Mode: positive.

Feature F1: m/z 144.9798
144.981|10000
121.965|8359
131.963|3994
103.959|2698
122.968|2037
Reads as inorganic or metal-containing ion. tR 7.5 min.

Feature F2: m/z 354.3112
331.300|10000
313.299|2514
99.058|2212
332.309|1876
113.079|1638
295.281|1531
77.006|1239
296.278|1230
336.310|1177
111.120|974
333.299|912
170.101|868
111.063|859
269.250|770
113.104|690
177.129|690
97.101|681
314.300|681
Low-mass fragments fit 97.101 C7H13+. No confident formula. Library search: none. tR 7.7 min.

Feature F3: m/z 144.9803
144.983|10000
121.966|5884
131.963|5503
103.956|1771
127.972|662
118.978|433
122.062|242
Reads as inorganic or metal-containing ion. tR 7.8 min.

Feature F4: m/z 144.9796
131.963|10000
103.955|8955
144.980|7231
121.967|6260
Reads as inorganic or metal-containing ion. tR 7.8 min.

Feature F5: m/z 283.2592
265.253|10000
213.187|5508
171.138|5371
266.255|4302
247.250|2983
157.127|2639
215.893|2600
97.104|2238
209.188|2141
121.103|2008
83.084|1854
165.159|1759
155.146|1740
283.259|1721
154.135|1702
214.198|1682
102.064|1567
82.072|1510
The ion is C18H35O2+. A better scan would help confirm this. tR 7.8 min.

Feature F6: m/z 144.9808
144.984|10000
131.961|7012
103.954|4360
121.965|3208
Reads as inorganic or metal-containing ion. tR 7.8 min.

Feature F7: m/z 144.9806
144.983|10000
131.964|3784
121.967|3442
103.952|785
Reads as inorganic or metal-containing ion. tR 7.8 min.

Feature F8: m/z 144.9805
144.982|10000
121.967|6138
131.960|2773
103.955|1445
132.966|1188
Reads as inorganic or metal-containing ion. tR 7.9 min.

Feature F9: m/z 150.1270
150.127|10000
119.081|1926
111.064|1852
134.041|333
Ion formula probably C10H16N+. tR 8.5 min.

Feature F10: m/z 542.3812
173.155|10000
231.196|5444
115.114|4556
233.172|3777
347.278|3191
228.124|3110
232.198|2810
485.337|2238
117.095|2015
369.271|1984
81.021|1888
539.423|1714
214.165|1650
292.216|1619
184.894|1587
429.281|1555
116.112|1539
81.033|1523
Low-mass fragments fit 173.155 C10H21O2+. No confident formula. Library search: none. tR 8.5 min.

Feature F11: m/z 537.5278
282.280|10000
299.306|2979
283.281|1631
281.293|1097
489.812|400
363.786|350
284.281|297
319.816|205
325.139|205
Peaks explained: 299.306 C18H39N2O+, 282.280 C18H36NO+, 281.293 C18H37N2+. Tentatively N-[2-(hexadecanoylamino)ethyl]hexadecanamide, CCCCCCCCCCCCCCCC(=O)NCCNC(=O)CCCCCCCCCCCCCCC or a related isomer (C34H68N2O2, [M+H]+). Likely class: Fatty Acyls. tR 8.8 min.
Structure candidates for C34H68N2O2 [M+H]+, most likely first: N-[2-(hexadecanoylamino)ethyl]hexadecanamide, CCCCCCCCCCCCCCCC(=O)NCCNC(=O)CCCCCCCCCCCCCCC: 66%; not listed: 34%

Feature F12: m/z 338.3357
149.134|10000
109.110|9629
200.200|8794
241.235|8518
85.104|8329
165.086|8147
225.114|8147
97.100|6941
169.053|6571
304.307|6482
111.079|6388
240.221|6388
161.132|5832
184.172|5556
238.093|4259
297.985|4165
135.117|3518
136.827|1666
Low-mass fragments fit 135.117 C10H15+, 97.100 C7H13+. No confident formula. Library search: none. tR 8.9 min.

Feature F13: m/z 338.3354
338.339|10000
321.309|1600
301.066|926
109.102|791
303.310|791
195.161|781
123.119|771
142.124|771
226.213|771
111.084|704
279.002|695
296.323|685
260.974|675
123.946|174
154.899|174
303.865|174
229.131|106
Precursor loses NH3 to 321.309, C2H2O to 296.323. Low-mass fragments fit 109.102 C8H13+. No confident formula. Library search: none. tR 8.9 min.

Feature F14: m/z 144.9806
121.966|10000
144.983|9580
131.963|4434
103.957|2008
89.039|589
Reads as inorganic or metal-containing ion. tR 9.0 min.

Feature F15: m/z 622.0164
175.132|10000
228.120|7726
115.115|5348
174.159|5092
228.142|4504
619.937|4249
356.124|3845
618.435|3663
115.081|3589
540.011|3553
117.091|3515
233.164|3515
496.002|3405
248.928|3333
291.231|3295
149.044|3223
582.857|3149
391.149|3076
Low-mass fragments fit 174.159 C8H20N3O+. No confident formula. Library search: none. tR 9.0 min.

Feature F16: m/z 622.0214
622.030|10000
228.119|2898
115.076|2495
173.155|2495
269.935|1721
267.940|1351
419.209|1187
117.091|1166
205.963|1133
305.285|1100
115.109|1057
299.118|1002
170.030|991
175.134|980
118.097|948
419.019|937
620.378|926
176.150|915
Low-mass fragments fit 173.155 C10H21O2+, 118.097 C4H12N3O+. No confident formula. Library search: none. tR 9.1 min.

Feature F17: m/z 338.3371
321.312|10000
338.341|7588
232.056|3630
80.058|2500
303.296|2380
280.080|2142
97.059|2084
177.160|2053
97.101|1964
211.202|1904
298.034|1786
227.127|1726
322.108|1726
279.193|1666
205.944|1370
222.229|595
Precursor loses NH3 to 321.312. Ion formula probably C22H44NO+. A better scan would help confirm this. tR 9.6 min.

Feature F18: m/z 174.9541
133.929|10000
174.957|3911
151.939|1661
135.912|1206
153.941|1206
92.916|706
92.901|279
Reads as inorganic or metal-containing ion. tR 9.6 min.

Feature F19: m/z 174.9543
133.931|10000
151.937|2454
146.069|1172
Reads as inorganic or metal-containing ion. A better scan would help confirm this. tR 9.7 min.

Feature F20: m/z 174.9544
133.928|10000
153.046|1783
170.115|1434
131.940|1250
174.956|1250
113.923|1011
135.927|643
Reads as inorganic or metal-containing ion. A better scan would help confirm this. tR 9.7 min.

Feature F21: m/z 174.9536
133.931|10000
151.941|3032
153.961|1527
Reads as inorganic or metal-containing ion. A better scan would help confirm this. tR 9.7 min.

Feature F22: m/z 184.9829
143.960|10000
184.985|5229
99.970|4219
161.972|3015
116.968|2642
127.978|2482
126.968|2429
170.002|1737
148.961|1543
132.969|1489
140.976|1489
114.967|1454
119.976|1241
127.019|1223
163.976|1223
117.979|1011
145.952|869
Reads as inorganic or metal-containing ion. A better scan would help confirm this. tR 9.7 min.

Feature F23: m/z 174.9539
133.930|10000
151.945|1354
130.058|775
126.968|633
Reads as inorganic or metal-containing ion. A better scan would help confirm this. tR 9.7 min.

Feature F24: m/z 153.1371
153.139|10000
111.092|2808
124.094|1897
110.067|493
Ion formula probably C9H17N2+. A better scan would help confirm this. tR 9.8 min.

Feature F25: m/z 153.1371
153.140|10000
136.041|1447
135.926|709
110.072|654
Ion formula probably C9H17N2+. A better scan would help confirm this. tR 9.9 min.

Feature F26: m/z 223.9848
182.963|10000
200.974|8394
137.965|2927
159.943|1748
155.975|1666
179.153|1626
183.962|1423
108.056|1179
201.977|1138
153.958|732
Reads as inorganic or metal-containing ion. A better scan would help confirm this. tR 9.9 min.

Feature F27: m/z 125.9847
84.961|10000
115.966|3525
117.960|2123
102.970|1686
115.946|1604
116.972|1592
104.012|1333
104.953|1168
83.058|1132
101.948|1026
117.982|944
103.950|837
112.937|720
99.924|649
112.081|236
Reads as inorganic or metal-containing ion. tR 10.0 min.

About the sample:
Source: Homo sapiens
Instrument: maXis
Study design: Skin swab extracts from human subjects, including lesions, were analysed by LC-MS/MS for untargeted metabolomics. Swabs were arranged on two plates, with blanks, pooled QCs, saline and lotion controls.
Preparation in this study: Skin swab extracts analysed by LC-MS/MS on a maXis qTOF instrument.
Material: skin swab extract
Dataset: skin swabs
Tags: skin swabs, lesions
MassIVE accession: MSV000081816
